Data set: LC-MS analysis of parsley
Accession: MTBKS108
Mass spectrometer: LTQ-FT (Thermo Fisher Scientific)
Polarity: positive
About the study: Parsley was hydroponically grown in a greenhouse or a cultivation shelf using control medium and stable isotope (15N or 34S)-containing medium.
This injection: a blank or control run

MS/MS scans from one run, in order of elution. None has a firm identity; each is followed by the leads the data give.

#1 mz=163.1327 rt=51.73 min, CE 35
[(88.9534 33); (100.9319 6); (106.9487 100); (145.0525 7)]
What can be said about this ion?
Best ion formula, uncertain: C8H19O3+. A better scan would help confirm this. Some main peaks are unassigned, so the spectrum may be mixed. The spectrum may be mixed.

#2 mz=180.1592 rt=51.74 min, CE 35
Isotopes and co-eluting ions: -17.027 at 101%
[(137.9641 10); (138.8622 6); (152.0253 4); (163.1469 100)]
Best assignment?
Best ion formula, uncertain: C8H22NO3+. Another ion of the same compound would help confirm this. Some main peaks are unassigned, so the spectrum may be mixed.

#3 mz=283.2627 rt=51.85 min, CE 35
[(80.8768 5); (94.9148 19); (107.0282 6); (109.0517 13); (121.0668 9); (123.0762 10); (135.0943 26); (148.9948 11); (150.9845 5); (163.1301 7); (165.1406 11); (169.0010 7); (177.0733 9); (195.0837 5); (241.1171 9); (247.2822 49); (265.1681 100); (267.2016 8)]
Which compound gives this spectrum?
Best ion formula, uncertain: C18H35O2+. Some main peaks are unassigned, so the spectrum may be mixed.

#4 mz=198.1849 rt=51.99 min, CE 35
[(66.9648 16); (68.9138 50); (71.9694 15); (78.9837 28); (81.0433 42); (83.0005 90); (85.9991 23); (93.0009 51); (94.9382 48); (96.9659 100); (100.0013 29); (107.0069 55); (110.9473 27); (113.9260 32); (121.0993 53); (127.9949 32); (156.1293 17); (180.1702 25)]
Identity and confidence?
Best ion formula, uncertain: C12H24NO+. Some main peaks are unassigned, so the spectrum may be mixed.

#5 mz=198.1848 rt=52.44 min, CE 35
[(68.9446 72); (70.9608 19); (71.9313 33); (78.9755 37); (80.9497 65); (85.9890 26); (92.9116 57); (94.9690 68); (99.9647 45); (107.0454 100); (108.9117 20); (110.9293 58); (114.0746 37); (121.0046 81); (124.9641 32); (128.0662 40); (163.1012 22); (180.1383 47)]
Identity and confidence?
Best ion formula, uncertain: C12H24NO+. Some main peaks are unassigned, so the spectrum may be mixed.

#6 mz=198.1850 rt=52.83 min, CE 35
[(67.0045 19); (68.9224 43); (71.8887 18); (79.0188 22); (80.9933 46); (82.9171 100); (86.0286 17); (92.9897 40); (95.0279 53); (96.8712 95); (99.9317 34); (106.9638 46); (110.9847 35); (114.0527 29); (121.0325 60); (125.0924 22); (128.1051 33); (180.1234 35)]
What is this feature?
Best ion formula, uncertain: C12H24NO+. Some main peaks are unassigned, so the spectrum may be mixed.

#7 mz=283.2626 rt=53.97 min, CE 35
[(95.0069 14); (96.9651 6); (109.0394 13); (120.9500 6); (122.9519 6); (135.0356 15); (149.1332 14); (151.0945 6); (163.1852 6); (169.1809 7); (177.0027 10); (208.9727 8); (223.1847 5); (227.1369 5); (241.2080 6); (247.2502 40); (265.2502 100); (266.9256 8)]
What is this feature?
Best ion formula, uncertain: C18H35O2+.

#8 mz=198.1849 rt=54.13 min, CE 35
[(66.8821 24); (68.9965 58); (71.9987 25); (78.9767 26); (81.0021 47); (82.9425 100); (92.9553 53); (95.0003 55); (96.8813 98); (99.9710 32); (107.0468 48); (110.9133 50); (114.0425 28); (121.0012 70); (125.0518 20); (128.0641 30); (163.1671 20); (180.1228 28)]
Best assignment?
No confident formula. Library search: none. The spectrum may be mixed.

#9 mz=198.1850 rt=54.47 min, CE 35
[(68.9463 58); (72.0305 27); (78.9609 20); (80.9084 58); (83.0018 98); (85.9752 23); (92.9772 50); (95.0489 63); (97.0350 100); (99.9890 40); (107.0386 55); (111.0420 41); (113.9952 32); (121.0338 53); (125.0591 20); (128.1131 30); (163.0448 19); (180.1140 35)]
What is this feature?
Best ion formula, uncertain: C12H24NO+. Some main peaks are unassigned, so the spectrum may be mixed.

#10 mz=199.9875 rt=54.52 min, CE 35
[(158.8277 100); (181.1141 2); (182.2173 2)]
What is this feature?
Likely inorganic or metal-containing ion. A better scan would help confirm this.

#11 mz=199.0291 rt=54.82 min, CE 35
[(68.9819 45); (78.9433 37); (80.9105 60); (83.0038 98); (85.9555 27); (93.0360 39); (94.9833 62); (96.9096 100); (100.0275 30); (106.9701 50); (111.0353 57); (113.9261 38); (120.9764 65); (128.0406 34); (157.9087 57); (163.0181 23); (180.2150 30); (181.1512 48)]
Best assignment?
No confident formula. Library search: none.

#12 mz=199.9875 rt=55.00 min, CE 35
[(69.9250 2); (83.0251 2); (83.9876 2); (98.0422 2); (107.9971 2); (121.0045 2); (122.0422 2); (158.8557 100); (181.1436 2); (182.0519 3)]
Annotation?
Likely inorganic or metal-containing ion. A better scan would help confirm this.

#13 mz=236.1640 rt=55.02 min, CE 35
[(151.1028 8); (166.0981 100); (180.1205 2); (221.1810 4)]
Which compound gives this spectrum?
Best ion formula, uncertain: C14H22NO2+.
Ranked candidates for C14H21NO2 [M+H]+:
Padimate A, CCCCCOC(=O)c1ccc(N(C)C)cc1 0.12
something else 0.88
Peak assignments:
166.0981: C10H14O2+•

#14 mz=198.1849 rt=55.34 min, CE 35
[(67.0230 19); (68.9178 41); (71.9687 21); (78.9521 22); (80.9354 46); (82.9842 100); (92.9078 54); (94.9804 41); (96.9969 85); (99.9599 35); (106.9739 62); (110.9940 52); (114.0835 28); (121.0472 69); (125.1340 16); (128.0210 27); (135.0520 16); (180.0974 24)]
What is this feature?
Best ion formula, uncertain: C12H24NO+. Some main peaks are unassigned, so the spectrum may be mixed. The spectrum may be mixed.

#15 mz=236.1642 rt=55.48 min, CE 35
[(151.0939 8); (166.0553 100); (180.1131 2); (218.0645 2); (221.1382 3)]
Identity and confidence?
Best ion formula, uncertain: C14H22NO2+. Some main peaks are unassigned, so the spectrum may be mixed.

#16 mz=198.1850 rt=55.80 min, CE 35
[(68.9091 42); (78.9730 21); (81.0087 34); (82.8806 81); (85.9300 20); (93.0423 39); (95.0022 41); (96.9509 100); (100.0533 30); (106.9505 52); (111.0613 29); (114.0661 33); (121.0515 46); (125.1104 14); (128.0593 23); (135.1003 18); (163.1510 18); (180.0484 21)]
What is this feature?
Best ion formula, uncertain: C12H24NO+. Some main peaks are unassigned, so the spectrum may be mixed.

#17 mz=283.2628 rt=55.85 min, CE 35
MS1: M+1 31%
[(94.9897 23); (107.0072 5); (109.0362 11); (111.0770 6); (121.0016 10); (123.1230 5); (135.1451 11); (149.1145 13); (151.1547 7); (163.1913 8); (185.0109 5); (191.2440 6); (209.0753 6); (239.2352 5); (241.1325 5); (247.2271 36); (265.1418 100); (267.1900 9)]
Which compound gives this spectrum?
Best ion formula, uncertain: C18H35O2+. Some main peaks are unassigned, so the spectrum may be mixed.

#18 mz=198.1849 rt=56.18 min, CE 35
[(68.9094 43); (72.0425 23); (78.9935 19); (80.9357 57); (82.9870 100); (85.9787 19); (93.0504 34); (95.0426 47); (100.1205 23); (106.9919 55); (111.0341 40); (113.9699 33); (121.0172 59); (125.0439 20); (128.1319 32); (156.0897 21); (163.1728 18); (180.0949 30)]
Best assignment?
Best ion formula, uncertain: C12H24NO+. Some main peaks are unassigned, so the spectrum may be mixed.

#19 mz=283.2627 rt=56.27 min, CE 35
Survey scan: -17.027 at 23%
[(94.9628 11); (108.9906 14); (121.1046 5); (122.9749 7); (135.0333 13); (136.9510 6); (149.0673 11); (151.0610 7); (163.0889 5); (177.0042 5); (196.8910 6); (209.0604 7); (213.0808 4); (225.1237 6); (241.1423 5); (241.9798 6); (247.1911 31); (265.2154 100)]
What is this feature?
Best ion formula, uncertain: C18H35O2+. A better scan would help confirm this. Some main peaks are unassigned, so the spectrum may be mixed.

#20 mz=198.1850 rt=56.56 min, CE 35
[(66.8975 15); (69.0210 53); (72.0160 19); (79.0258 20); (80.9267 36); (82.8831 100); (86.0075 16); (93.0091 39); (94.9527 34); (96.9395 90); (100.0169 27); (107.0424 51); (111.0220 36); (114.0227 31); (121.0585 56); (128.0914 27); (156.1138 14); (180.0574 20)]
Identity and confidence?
Best ion formula, uncertain: C12H24NO+. Some main peaks are unassigned, so the spectrum may be mixed.

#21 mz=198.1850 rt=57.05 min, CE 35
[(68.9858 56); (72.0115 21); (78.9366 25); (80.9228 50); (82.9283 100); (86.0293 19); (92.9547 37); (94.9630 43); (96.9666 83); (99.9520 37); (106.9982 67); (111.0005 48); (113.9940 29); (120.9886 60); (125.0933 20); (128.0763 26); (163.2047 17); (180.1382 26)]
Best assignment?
Best ion formula, uncertain: C12H24NO+. Some main peaks are unassigned, so the spectrum may be mixed. The spectrum may be mixed.

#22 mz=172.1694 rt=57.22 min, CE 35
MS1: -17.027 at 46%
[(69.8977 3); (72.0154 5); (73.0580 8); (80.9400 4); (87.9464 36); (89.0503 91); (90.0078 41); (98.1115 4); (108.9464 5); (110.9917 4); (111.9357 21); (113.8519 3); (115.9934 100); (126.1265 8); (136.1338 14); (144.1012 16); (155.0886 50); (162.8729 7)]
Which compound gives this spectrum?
Best ion formula, uncertain: C10H22NO+. A better scan would help confirm this. Some main peaks are unassigned, so the spectrum may be mixed.

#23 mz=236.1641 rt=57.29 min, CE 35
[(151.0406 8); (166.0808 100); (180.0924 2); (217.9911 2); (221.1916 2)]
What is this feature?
Best ion formula, uncertain: C14H22NO2+. Some main peaks are unassigned, so the spectrum may be mixed.

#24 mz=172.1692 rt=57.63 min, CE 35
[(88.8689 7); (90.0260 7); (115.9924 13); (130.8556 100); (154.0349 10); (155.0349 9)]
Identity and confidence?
Best ion formula, uncertain: C10H22NO+. Some main peaks are unassigned, so the spectrum may be mixed.

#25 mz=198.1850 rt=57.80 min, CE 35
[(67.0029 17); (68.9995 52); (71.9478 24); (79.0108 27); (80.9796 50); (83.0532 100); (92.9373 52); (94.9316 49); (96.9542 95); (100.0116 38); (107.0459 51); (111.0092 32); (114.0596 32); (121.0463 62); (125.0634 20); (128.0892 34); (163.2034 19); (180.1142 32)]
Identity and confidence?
Best ion formula, uncertain: C12H24NO+. Some main peaks are unassigned, so the spectrum may be mixed.
